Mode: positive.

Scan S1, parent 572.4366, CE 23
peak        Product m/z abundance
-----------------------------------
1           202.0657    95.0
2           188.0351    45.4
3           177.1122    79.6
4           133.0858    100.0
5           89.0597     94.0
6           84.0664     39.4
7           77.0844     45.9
[M+NH4]+ of C28H58O10; a weak lead is CCCCCCCCCCOCCOCCOCCOCCOCCOCCOCCOCCOCCO or something close to it. The spectrum may be mixed. Elutes at 6.3 min.
Possible structures for C28H58O10 [M+NH4]+ (probability): CCCCCCCCCCOCCOCCOCCOCCOCCOCCOCCOCCOCCO 0.60; not listed 0.40
Peak assignments: 89.0597 = C4H9O2+; 133.0858 = C6H13O3+; 177.1122 = C8H17O4+

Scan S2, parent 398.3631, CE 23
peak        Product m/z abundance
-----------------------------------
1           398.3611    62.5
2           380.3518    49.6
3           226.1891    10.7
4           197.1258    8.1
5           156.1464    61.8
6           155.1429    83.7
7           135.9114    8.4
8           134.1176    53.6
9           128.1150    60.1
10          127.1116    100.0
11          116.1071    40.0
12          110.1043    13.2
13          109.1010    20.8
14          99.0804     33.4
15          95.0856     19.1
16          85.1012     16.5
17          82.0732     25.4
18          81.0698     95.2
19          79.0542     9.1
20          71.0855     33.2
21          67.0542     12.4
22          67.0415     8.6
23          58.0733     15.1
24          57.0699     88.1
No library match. Candidate ion formulas, none certain: C24H48NO3+ (score 0.94, explains 74%). The first would be C24H47NO3 as [M+H]+. If C24H48NO3+: main product ions: 380.3518 C24H46NO2+, 155.1429 C10H19O+, 134.1176 C6H16NO2+, 127.1116 C8H15O+, 116.1071 C6H14NO+, 109.1010 C8H13+, 99.0804 C6H11O+, 95.0856 C7H11+, 85.1012 C6H13+, 81.0698 C6H9+, 79.0542 C6H7+, 71.0855 C5H11+, 67.0542 C5H7+, 57.0699 C4H9+. Neutral losses: H2O to 380.3518. The spectrum may be mixed. Elutes at 6.2 min.

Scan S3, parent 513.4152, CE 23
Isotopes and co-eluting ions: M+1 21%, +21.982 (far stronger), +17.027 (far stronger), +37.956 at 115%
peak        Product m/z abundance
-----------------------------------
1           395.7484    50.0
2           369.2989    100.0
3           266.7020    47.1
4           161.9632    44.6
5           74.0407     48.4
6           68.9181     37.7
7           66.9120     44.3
Best ion formula, uncertain: C30H57O6+. Another ion of the same compound would help confirm this. Elutes at 6.8 min.

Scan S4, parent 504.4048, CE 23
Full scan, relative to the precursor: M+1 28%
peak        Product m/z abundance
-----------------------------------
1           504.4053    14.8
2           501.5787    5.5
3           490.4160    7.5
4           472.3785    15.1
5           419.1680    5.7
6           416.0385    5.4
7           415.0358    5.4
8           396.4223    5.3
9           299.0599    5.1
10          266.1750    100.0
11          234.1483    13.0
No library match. Candidate ion formulas, none certain: C31H54NO4+ (score 0.85, explains 51%). The first would be C31H53NO4 as [M+H]+. If C31H54NO4+: fragment formulas: 472.3785 C30H50NO3+, 266.1750 C15H24NO3+, 234.1483 C14H20NO2+. Neutral losses: CH4O to 472.3785. Elutes at 6.9 min.

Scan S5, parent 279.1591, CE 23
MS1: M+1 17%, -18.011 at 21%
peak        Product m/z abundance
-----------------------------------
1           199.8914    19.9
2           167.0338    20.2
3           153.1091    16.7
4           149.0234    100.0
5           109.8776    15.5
Ion C16H23O4+, likely [M+H]+ of C16H22O4; structure open. Likely class: Benzene and substituted derivatives. Elutes at 6.8 min.
Possible structures for C16H22O4 [M+H]+ (probability): Diisobutyl phthalate, CC(C)COC(=O)c1ccccc1C(=O)OCC(C)C 0.26; Octyl hydrogen phthalate, CCCCCCCCOC(=O)c1ccccc1C(=O)O 0.05; Dibutyl phthalate, CCCCOC(=O)c1ccccc1C(=O)OCCCC 0.05; 2-Methyl butyl propyl phthalate, CCCOC(=O)c1ccccc1C(=O)OCC(C)CC 0.03; not listed 0.61
Peak assignments: 149.0234 = C8H5O3+; 167.0338 = C8H7O4+

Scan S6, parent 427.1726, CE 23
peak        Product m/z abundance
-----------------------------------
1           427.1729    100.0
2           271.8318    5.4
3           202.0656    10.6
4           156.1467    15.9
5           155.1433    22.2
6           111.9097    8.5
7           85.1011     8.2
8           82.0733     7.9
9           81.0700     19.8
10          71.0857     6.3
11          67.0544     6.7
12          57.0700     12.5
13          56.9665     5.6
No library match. No confident formula. The spectrum may be mixed. Elutes at 7.0 min.

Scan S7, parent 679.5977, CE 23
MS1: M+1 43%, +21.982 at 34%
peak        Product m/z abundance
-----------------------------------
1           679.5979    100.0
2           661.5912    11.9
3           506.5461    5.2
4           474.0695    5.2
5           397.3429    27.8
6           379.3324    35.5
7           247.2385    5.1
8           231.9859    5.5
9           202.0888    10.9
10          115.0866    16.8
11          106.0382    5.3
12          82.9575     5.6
Ion C41H79N2O5+, likely [M+H]+ of C41H78N2O5; structure open. A better scan would help confirm this. Elutes at 6.3 min.
Possible structures (probability): CCCCCCCCC=CCCCCCCCC(=O)OC(CCCCCCCCC)CCCCCCCC(=O)NC(CCCN)C(=O)O as [M+H]+ 0.13; CCCCCCCCCCCCCCCC(O)CC(=O)OC(CCCCCCCCCCCCCCC)CC(=O)NC(CCCN)C(=O)O as [M+H-H2O]+ 0.04; not listed 0.83
Peak assignments: 115.0866 = C5H11N2O+; 247.2385 = C13H31N2O2+; 379.3324 = C23H43N2O2+; 397.3429 = C23H45N2O3+; 679.5979 = C41H79N2O5+ precursor

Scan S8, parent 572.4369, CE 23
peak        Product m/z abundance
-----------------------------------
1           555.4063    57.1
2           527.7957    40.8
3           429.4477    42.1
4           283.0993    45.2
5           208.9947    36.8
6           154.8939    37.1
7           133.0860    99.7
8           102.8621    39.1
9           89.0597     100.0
Best ion formula, uncertain: C28H62NO10+. The spectrum may be mixed. Elutes at 6.9 min.

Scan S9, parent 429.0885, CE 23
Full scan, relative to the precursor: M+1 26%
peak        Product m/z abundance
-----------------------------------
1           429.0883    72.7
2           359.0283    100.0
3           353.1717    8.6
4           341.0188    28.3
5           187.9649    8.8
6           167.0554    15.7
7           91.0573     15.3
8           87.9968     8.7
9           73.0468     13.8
Likely siloxane background ion. Elutes at 6.8 min.

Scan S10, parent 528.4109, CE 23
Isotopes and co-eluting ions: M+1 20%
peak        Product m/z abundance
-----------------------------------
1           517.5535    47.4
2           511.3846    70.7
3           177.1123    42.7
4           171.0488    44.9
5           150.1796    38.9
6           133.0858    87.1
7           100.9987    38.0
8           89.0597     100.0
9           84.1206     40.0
[M+NH4]+ of C26H54O9; a weak lead is CCCCCCCCCCOCCOCCOCCOCCOCCOCCOCCOCCO or something close to it. Elutes at 6.4 min.
Possible structures for C26H54O9 [M+NH4]+ (probability): CCCCCCCCCCOCCOCCOCCOCCOCCOCCOCCOCCO 0.52; not listed 0.48
Peak assignments: 89.0597 = C4H9O2+; 133.0858 = C6H13O3+; 177.1123 = C8H17O4+; 511.3846 = C26H55O9+ (NH3 lost)

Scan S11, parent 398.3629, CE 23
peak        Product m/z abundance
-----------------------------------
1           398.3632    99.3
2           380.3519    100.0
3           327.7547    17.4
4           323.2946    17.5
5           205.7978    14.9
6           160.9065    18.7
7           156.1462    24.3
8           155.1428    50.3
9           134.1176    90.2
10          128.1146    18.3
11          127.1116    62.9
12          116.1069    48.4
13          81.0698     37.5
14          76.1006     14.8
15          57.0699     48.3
A weak lead: FA 18:1 amide of diisopropanolamine, C24H47NO3, [M+H]+. The spectrum may be mixed. Elutes at 6.9 min.
Peak assignments: 57.0699 = C4H9+; 81.0698 = C6H9+; 116.1069 = C6H14NO+; 127.1116 = C8H15O+; 134.1176 = C6H16NO2+; 155.1428 = C10H19O+; 323.2946 = C21H39O2+ (C3H9NO lost); 380.3519 = C24H46NO2+ (H2O lost); 398.3632 = C24H48NO3+ precursor

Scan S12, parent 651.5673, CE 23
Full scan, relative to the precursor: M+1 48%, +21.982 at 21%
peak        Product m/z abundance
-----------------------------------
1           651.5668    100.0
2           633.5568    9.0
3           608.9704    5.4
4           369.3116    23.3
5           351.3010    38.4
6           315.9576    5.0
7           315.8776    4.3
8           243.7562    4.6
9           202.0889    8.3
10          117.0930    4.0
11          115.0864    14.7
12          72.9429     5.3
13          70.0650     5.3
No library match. Candidate ion formulas, none certain: C39H75N2O5+ (score 0.96, explains 56%). The first would be C39H74N2O5 as [M+H]+. If C39H75N2O5+: assigned ions: 633.5568 C39H73N2O4+, 369.3116 C21H41N2O3+, 351.3010 C21H39N2O2+, 115.0864 C5H11N2O+, 70.0650 C4H8N+. Neutral losses: H2O to 633.5568. Elutes at 6.9 min.

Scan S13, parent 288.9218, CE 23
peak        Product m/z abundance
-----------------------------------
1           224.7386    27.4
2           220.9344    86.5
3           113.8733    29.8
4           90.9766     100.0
Likely inorganic or metal-containing ion. Elutes at 6.9 min.

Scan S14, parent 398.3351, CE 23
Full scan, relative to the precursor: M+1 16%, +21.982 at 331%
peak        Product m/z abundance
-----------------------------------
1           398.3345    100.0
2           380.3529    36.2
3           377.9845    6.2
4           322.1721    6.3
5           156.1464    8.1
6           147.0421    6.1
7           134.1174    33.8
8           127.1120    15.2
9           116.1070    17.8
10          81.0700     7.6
Best ion formula, uncertain: C24H45O4+. What was isolated is the M+1 isotope of that ion. Elutes at 6.3 min.

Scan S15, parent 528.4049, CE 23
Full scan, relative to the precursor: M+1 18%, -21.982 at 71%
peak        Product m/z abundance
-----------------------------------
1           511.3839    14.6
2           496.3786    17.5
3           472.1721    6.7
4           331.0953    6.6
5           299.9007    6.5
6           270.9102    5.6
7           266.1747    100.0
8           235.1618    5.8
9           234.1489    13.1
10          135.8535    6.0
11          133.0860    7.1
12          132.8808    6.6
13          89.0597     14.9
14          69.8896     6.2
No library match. No confident formula. Neutral losses: CH4O to 496.3786. Elutes at 6.6 min.

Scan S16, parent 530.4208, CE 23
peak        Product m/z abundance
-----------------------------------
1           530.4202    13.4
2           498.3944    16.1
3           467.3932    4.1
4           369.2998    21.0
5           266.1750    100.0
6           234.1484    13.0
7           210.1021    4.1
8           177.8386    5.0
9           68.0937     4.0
Ion C33H56NO4+, likely [M+H]+ of C33H55NO4; structure open. The spectrum may be mixed. Elutes at 7.0 min.
Peak assignments: 234.1484 = C14H20NO2+; 266.1750 = C15H24NO3+; 369.2998 = C22H41O4+; 498.3944 = C32H52NO3+ (CH4O lost); 530.4202 = C33H56NO4+ precursor

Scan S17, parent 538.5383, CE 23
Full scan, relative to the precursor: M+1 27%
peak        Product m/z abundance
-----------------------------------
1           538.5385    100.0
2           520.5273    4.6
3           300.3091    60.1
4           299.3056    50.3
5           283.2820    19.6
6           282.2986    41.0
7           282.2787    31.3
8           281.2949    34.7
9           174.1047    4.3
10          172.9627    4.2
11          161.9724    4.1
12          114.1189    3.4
The ion is C34H69N2O2+. What was isolated is the M+1 isotope of that ion. Elutes at 6.7 min.

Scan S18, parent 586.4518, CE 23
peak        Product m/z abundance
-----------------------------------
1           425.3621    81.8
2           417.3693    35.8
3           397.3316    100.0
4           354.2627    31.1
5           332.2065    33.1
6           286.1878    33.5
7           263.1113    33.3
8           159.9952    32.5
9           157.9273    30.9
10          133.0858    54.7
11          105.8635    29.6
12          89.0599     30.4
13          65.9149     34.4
Best ion formula, uncertain: C29H64NO10+. This spectrum alone may not be enough to confirm it. The spectrum may be mixed. Elutes at 6.6 min.

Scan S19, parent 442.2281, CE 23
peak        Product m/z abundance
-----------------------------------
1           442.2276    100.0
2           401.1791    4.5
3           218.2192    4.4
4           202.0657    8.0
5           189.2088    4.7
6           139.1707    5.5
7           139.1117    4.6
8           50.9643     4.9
Best ion formula, uncertain: C24H34NaO6+. What was isolated is the M+1 isotope of that ion. The spectrum may be mixed. Elutes at 6.3 min.

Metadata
Source: Homo sapiens
Instrument: Thermo Orbitrap Exploris 240
Preparation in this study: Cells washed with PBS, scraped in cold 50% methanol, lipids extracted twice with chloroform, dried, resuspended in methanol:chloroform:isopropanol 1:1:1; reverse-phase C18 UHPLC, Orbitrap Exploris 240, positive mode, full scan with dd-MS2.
Run details: strain: HFF-hTERT fibroblasts; treatment: HCMV infection (TB40/E-GFP); time: 48 hours post infection; material: cultured fibroblast cells; chromatography: Reversed phase; Phenomenex Kinetex C18 (100 x 2.1mm,2.6um)
Data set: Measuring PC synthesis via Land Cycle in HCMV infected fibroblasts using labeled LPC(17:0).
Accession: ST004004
